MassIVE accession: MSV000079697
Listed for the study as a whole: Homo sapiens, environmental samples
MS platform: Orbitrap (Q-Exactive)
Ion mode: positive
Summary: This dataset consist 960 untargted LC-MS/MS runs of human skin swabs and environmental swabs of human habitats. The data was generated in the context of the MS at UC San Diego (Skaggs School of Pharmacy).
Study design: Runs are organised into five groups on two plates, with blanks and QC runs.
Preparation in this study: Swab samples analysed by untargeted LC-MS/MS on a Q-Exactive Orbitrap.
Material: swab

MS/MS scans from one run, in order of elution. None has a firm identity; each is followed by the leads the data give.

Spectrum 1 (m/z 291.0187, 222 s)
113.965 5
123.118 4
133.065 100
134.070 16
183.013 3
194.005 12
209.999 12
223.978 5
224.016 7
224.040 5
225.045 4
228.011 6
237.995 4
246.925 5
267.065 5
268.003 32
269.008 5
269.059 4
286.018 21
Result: Probably not a sample metabolite as such: iron adduct ion, FeC13H12N2ONa+.

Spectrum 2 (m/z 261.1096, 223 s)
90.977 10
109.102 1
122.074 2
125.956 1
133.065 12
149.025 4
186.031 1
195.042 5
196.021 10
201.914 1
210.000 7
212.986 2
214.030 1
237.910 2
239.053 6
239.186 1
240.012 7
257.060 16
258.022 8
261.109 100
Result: Best ion formula, uncertain: C13H18NaO4+. A better scan would help confirm this.

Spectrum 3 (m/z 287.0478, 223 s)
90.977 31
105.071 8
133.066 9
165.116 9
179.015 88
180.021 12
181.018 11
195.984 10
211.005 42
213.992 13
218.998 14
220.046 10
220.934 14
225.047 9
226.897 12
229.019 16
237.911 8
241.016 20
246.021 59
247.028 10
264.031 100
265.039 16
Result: Probably not a sample metabolite as such: iron adduct ion, FeC13H15N2O2+.
